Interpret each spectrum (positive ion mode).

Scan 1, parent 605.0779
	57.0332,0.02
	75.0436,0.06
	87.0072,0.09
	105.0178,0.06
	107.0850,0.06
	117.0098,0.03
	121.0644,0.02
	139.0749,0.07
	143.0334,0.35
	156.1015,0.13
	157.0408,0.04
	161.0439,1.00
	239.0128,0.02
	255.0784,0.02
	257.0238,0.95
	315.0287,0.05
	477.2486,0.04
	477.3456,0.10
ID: Candidate ion formulas, none certain: C18H27N2O17P2+ (score 0.84, explains 89%). Top candidate: [M+H]+ of C18H26N2O17P2. Assuming C18H27N2O17P2+: fragments: 161.0439 C6H9O5+, 156.1015 C8H14NO2+, 143.0334 C6H7O4+, 139.0749 C8H11O2+, 107.0850 C8H11+, 105.0178 C3H5O4+, 87.0072 C3H3O3+, 75.0436 C3H7O2+. tR 7.0 min.

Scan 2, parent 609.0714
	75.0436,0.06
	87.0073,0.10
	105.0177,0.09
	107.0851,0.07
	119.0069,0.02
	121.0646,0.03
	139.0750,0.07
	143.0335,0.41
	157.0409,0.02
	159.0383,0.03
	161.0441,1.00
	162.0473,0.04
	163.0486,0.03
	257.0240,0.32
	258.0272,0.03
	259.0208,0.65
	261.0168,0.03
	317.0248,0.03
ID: Fragments with one fitting formula: 161.0441 C6H9O5+, 143.0335 C6H7O4+, 139.0750 C8H11O2+, 107.0851 C8H11+, 105.0177 C3H5O4+, 87.0073 C3H3O3+, 75.0436 C3H7O2+. tR 7.0 min.

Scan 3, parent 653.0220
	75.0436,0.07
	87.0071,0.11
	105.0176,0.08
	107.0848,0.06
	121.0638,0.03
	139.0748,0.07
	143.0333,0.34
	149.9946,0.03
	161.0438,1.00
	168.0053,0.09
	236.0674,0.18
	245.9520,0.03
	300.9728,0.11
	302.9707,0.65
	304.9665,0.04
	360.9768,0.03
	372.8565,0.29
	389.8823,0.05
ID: Fragments with one fitting formula: 161.0438 C6H9O5+, 143.0333 C6H7O4+, 139.0748 C8H11O2+, 107.0848 C8H11+, 105.0176 C3H5O4+, 87.0071 C3H3O3+, 75.0436 C3H7O2+. tR 7.1 min.

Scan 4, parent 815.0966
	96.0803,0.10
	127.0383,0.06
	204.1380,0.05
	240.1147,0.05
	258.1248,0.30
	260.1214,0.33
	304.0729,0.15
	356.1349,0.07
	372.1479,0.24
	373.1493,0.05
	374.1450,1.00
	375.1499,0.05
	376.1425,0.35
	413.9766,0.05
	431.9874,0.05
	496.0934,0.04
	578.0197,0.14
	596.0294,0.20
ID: Fragments with one fitting formula: 127.0383 C6H7O3+, 96.0803 C6H10N+. tR 6.2 min.

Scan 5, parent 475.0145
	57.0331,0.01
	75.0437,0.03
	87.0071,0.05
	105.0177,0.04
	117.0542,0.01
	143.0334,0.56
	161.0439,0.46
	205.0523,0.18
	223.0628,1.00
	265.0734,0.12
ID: Likely metal adduct ion. tR 6.2 min.

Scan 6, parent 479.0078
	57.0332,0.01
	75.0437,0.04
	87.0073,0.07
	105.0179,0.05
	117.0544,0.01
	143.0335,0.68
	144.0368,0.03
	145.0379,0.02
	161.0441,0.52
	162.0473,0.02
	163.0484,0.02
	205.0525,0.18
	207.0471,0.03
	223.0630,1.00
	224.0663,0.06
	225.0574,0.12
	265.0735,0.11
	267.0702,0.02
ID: Fragments with one fitting formula: 161.0441 C6H9O5+, 143.0335 C6H7O4+, 87.0073 C3H3O3+. tR 6.2 min.

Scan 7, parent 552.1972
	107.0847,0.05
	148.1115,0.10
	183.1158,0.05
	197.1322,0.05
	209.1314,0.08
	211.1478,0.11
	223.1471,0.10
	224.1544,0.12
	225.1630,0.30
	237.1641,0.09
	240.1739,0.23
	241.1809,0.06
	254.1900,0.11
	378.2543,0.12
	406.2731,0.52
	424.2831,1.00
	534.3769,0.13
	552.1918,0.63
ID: Fragments with one fitting formula: 148.1115 C10H14N+, 107.0847 C8H11+. tR 7.1 min.

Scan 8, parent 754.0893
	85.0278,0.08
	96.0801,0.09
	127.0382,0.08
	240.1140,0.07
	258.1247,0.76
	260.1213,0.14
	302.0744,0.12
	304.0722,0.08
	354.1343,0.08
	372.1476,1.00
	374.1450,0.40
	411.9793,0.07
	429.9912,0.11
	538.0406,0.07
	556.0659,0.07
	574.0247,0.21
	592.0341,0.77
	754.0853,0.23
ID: Losses from the precursor: C6H10O5 to 592.0341, C6H12O6 to 574.0247. Fragments with one fitting formula: 127.0382 C6H7O3+, 96.0801 C6H10N+, 85.0278 C4H5O2+. tR 6.2 min.

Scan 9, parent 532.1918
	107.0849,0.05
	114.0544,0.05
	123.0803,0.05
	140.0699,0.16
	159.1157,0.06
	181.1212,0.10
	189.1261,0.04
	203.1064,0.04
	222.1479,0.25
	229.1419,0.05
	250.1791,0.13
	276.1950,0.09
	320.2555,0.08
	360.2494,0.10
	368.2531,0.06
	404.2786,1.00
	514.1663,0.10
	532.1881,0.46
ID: Fragments with one fitting formula: 140.0699 C7H10NO2+, 114.0544 C5H8NO2+, 107.0849 C8H11+. tR 6.1 min.

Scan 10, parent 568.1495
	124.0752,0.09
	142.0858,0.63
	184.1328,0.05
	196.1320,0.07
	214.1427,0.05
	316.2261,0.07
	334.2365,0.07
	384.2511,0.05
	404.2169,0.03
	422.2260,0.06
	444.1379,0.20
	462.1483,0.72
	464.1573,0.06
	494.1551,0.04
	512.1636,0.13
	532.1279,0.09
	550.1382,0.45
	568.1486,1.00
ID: Losses from the precursor: H2O to 550.1382, 2 H2O to 532.1279. Fragments with one fitting formula: 142.0858 C7H12NO2+, 124.0752 C7H10NO+. tR 6.7 min.

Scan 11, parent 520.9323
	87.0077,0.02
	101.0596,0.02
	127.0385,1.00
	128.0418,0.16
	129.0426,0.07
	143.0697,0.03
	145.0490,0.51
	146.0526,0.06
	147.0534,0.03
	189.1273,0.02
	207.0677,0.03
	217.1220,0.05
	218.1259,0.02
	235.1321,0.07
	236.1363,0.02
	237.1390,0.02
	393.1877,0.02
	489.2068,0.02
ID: Candidate ion formulas, none certain: C16H9O16S2+ (score 0.19, explains 42%). Fragments with one fitting formula: 145.0490 C6H9O4+, 127.0385 C6H7O3+. tR 6.9 min.

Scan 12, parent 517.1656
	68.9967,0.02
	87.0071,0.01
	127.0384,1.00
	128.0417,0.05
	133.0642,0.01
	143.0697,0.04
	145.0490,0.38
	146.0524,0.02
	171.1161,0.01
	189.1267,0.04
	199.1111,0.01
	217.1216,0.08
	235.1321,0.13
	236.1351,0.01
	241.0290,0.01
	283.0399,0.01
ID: Fragments with one fitting formula: 145.0490 C6H9O4+, 127.0384 C6H7O3+. tR 7.0 min.

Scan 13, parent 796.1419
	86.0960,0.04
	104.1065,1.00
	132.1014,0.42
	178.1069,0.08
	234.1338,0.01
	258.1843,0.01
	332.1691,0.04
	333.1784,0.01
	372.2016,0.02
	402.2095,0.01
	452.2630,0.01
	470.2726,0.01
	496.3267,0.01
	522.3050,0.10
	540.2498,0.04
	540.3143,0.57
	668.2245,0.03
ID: Fragments with one fitting formula: 132.1014 C6H14NO2+, 104.1065 C5H14NO+. Often a marker: 104.1065 (choline); isomers are possible. tR 6.7 min.

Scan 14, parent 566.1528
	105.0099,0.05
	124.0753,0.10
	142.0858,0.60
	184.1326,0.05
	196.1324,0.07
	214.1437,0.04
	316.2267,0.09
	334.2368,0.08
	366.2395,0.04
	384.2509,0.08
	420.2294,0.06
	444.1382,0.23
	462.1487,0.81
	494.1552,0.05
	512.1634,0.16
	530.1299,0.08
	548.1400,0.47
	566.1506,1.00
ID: Losses from the precursor: H2O to 548.1400, 2 H2O to 530.1299. Fragments with one fitting formula: 142.0858 C7H12NO2+, 124.0753 C7H10NO+. tR 6.7 min.

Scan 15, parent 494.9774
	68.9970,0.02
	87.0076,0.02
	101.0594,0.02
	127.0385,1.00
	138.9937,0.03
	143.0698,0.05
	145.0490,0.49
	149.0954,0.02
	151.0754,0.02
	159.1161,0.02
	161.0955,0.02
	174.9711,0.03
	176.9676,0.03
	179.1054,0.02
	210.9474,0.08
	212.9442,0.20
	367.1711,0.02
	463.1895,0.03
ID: Fragments with one fitting formula: 145.0490 C6H9O4+, 143.0698 C7H11O3+, 127.0385 C6H7O3+. tR 6.2 min.

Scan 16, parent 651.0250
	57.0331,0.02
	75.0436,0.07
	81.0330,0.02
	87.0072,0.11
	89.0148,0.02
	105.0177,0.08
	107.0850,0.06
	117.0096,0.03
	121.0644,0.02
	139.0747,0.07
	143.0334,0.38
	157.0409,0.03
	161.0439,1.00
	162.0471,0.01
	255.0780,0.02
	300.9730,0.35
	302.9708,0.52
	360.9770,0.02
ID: Fragments with one fitting formula: 161.0439 C6H9O5+, 143.0334 C6H7O4+, 107.0850 C8H11+, 105.0177 C3H5O4+, 87.0072 C3H3O3+, 75.0436 C3H7O2+. tR 7.0 min.

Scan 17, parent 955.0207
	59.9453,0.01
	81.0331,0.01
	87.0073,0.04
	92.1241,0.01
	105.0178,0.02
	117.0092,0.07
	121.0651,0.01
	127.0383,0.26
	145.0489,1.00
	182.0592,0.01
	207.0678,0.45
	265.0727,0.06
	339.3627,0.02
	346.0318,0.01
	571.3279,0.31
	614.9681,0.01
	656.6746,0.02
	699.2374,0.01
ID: Fragments with one fitting formula: 145.0489 C6H9O4+, 127.0383 C6H7O3+. tR 6.8 min.

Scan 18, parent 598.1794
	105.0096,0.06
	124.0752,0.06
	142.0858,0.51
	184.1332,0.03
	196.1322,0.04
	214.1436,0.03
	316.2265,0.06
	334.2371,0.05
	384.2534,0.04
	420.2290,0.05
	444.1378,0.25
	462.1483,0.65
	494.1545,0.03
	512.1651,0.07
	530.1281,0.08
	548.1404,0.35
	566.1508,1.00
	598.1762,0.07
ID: Losses from the precursor: CH4O to 566.1508. Fragments with one fitting formula: 142.0858 C7H12NO2+, 124.0752 C7H10NO+. tR 6.7 min.

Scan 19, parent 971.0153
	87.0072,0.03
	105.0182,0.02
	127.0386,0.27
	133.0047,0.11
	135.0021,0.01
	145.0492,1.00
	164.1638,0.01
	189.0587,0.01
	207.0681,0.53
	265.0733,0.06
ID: Fragments with one fitting formula: 145.0492 C6H9O4+, 127.0386 C6H7O3+. tR 6.0 min.

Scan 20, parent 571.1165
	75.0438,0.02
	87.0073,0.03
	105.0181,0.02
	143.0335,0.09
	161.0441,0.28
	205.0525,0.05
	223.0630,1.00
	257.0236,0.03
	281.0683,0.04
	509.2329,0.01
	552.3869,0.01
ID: Likely siloxane background ion. tR 6.8 min.

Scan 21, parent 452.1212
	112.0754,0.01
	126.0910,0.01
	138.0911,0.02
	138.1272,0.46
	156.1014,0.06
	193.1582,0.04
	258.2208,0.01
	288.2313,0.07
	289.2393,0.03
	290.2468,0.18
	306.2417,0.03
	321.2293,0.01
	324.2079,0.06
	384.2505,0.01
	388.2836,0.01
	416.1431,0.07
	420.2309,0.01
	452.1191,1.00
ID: Losses from the precursor: HCl to 416.1431. Fragments with one fitting formula: 156.1014 C8H14NO2+, 138.1272 C9H16N+. tR 7.0 min.

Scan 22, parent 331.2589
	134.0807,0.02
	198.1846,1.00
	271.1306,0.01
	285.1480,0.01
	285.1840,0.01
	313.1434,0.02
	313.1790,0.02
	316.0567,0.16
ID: Tentatively CCCCCCCCCC(=O)NCCN(CCO)CCC(=O)O or a related isomer (C17H34N2O4, [M+H]+). tR 6.5 min.
Peak assignments: 198.1846 C12H24NO+
Structure candidates for C17H34N2O4 [M+H]+, most likely first: CCCCCCCCCC(=O)NCCN(CCO)CCC(=O)O, p=0.37 | other, p=0.63

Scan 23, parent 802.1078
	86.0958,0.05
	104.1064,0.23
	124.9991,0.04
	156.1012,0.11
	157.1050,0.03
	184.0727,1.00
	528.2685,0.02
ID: Fragments with one fitting formula: 156.1012 C8H14NO2+, 104.1064 C5H14NO+, 86.0958 C5H12N+. Often a marker: 104.1064 (choline); isomers are possible. tR 6.8 min.

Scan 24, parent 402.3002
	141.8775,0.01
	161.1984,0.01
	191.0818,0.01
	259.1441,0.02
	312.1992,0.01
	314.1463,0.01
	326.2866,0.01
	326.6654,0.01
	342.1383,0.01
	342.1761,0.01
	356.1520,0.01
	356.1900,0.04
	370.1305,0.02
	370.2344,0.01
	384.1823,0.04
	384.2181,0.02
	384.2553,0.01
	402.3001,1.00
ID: Tentative composition C25H40NO3+. A better scan would help confirm this. tR 6.3 min.

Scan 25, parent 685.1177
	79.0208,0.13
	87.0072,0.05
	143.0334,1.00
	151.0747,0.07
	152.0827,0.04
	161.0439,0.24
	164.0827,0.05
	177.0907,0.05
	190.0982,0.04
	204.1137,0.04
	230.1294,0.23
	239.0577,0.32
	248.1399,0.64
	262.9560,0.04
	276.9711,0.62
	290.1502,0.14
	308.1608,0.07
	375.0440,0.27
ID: Fragments with one fitting formula: 161.0439 C6H9O5+, 151.0747 C9H11O2+, 143.0334 C6H7O4+, 87.0072 C3H3O3+. tR 7.1 min.

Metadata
Source given for the study: environmental samples
Instrument: LTQ Orbitrap Elite
Material: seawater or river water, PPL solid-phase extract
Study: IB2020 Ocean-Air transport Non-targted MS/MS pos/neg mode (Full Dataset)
